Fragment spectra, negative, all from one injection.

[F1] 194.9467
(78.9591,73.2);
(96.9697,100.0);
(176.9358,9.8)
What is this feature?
Likely inorganic or metal-containing ion. Estimated probability 0.80. Retention 9.7 min. Collision energy 57.

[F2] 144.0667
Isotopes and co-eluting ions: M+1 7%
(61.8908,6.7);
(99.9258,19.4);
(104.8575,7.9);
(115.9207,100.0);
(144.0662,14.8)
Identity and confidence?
Tentative composition C6H10NO3-. Some main peaks are unassigned, so the spectrum may be mixed. Retention 9.7 min. Collision energy 57.

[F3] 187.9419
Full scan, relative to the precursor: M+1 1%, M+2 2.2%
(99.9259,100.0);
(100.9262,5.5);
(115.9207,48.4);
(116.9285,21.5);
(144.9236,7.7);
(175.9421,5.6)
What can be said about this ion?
Likely inorganic or metal-containing ion. Estimated probability 0.80. Retention 9.7 min. Collision energy 57.

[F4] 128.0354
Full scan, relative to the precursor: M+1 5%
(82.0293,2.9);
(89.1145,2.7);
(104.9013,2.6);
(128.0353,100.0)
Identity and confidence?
Ion formula C5H6NO3-; adduct and structure open. Retention 9.7 min. Collision energy 57.

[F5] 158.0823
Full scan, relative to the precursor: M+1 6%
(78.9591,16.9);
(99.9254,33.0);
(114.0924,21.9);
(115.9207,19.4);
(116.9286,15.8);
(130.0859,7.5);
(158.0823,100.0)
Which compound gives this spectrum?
Ion C7H12NO3-, likely [M-H]- of C7H13NO3; structure open. Retention 9.7 min. Collision energy 57.

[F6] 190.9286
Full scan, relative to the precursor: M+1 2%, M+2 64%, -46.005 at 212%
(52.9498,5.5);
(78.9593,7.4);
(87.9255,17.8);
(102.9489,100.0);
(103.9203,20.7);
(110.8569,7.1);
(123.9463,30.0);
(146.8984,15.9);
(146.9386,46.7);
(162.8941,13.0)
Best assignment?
Likely inorganic or metal-containing ion. Estimated probability 0.80. Retention 9.7 min. Collision energy 57.

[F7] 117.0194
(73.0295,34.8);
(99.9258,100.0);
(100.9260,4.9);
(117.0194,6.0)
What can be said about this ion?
Likely Succinic acid, O=C(O)CCC(=O)O (C4H6O4, [M-H]-). The spectrum may be mixed. Retention 9.7 min. Collision energy 57.

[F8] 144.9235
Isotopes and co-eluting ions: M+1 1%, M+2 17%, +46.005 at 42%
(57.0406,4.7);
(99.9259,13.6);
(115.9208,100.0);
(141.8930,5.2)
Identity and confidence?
Likely inorganic or metal-containing ion. Estimated probability 0.65. Retention 9.7 min. Collision energy 57.

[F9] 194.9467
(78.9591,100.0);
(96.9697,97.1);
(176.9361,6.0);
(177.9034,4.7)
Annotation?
Likely inorganic or metal-containing ion. Estimated probability 0.80. Retention 9.8 min. Collision energy 57.

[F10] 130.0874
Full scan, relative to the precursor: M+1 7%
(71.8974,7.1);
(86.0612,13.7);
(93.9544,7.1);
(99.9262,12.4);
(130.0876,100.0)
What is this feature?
Ion C6H12NO2-, likely [M-H]- of C6H13NO2; structure open. Retention 9.8 min. Collision energy 57.

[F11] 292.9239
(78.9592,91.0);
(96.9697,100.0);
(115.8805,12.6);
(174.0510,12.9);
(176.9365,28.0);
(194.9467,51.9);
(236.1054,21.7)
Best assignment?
Likely inorganic or metal-containing ion. Estimated probability 0.80. Retention 9.8 min. Collision energy 57.

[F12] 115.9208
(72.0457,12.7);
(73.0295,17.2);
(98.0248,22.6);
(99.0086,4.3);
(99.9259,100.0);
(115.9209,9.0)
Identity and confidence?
Unassigned. Retention 9.8 min. Collision energy 57.

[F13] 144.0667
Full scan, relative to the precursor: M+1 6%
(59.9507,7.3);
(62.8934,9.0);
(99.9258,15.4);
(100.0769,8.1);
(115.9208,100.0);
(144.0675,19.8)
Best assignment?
Tentative composition C6H10NO3-. Some main peaks are unassigned, so the spectrum may be mixed. Retention 9.8 min. Collision energy 57.

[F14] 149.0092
(57.9319,69.1);
(72.9932,100.0) C2HO3-;
(87.0092,79.4) C3H3O3-;
(92.9290,70.7)
Annotation?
Tentatively Tartaric acid, O=C(O)C(O)C(O)C(=O)O (C4H6O6, [M-H]-). Estimated probability 0.68. Retention 9.8 min. Collision energy 57.
Structure candidates for C4H6O6 [M-H]-, most likely first: Tartaric acid, O=C(O)C(O)C(O)C(=O)O, p=68%; 3-hydroperoxy-2,4-dihydroxybut-3-enoic acid, O=C(O)C(O)C(=CO)OO, p=4%; other, p=28%

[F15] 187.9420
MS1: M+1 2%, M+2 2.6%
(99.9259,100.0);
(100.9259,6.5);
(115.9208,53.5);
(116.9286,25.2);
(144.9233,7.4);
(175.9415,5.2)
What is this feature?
Likely inorganic or metal-containing ion. Estimated probability 0.80. Retention 9.8 min. Collision energy 57.

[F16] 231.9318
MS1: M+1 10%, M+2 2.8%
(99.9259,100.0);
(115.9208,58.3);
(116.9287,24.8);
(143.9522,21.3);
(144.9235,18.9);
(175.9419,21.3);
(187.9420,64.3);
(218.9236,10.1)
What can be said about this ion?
Likely inorganic or metal-containing ion. Estimated probability 0.80. Retention 9.8 min. Collision energy 57.

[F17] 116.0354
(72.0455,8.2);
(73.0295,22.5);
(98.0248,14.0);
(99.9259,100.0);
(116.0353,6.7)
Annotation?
Ion formula C4H6NO3-; adduct and structure open. Some main peaks are unassigned, so the spectrum may be mixed. The spectrum may be mixed. Retention 9.8 min. Collision energy 57.

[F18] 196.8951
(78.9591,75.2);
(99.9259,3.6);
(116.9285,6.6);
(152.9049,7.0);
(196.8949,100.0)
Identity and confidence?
Likely inorganic or metal-containing ion. A better scan would help confirm this. Estimated probability 0.78. Retention 9.8 min. Collision energy 57.

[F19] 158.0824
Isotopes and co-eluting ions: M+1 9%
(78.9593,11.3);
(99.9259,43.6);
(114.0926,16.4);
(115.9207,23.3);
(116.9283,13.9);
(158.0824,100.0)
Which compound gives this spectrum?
Likely inorganic or metal-containing ion. Estimated probability 0.80. Retention 9.8 min. Collision energy 57.

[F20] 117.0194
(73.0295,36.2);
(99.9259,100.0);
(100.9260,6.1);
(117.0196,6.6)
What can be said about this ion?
Likely Succinic acid, O=C(O)CCC(=O)O (C4H6O4, [M-H]-). The spectrum may be mixed. Retention 9.8 min. Collision energy 57.

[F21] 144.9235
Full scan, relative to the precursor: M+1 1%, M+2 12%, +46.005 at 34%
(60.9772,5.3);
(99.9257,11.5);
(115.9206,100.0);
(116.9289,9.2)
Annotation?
Likely inorganic or metal-containing ion. Estimated probability 0.80. Retention 9.8 min. Collision energy 57.

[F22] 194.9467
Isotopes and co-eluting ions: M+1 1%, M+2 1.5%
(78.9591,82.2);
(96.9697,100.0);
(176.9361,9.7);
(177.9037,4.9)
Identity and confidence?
Likely inorganic or metal-containing ion. Estimated probability 0.80. Retention 9.8 min. Collision energy 57.

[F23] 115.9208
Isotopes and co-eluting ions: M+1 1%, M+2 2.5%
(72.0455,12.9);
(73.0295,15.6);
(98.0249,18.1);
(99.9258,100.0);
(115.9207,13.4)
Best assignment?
No annotation. Retention 9.8 min. Collision energy 57.

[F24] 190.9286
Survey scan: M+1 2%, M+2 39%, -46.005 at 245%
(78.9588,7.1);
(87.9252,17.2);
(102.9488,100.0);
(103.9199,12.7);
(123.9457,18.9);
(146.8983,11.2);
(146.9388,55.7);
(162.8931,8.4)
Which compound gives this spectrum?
Likely inorganic or metal-containing ion. Estimated probability 0.80. Retention 9.8 min. Collision energy 57.

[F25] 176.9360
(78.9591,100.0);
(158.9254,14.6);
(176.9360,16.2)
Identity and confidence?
Losses from the precursor: H2O to 158.9254, H3PO4 to 78.9591. Retention 9.9 min. Collision energy 57.

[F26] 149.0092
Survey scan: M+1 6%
(72.9932,100.0) C2HO3-;
(87.0088,92.8) C3H3O3-;
(106.1303,33.2);
(149.0086,65.0) C4H5O6- precursor
Annotation?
[M-H]- of C4H6O6; a weak lead is Tartaric acid, O=C(O)C(O)C(O)C(=O)O or something close to it. Estimated probability 0.53. Retention 9.9 min. Collision energy 57.
Structure candidates for C4H6O6 [M-H]-, most likely first: Tartaric acid, O=C(O)C(O)C(O)C(=O)O, p=43%; 2,4,4-trihydroxy-3-oxobutanoic acid, O=C(O)C(O)C(=O)C(O)O, p=9%; 3-hydroperoxy-2,4-dihydroxybut-3-enoic acid, O=C(O)C(O)C(=CO)OO, p=5%; other, p=43%

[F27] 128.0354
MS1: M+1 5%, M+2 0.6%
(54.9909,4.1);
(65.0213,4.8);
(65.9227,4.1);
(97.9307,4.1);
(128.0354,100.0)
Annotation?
Tentative composition C5H6NO3-. Retention 9.9 min. Collision energy 57.

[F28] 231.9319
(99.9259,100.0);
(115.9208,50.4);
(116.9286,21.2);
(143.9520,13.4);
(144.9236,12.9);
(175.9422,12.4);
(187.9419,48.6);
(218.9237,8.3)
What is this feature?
Likely inorganic or metal-containing ion. Estimated probability 0.80. Retention 9.9 min. Collision energy 57.

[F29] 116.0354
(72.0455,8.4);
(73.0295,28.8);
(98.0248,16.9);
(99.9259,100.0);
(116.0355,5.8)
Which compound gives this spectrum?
Ion formula C4H6NO3-; adduct and structure open. Some main peaks are unassigned, so the spectrum may be mixed. The spectrum may be mixed. Retention 9.9 min. Collision energy 57.

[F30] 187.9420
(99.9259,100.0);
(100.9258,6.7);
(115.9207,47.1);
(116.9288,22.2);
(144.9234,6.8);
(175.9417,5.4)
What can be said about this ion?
Likely inorganic or metal-containing ion. Estimated probability 0.80. Retention 9.9 min. Collision energy 57.

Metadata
Study organism: Eggerthella lenta
Acquired on: Thermo Q Exactive HF hybrid Orbitrap
This injection: chromatography: HILIC; ACQUITY UPLC BEH Amide (150 x 2.1mm,1.7um); time point: TP3; arg group: HR
Dataset: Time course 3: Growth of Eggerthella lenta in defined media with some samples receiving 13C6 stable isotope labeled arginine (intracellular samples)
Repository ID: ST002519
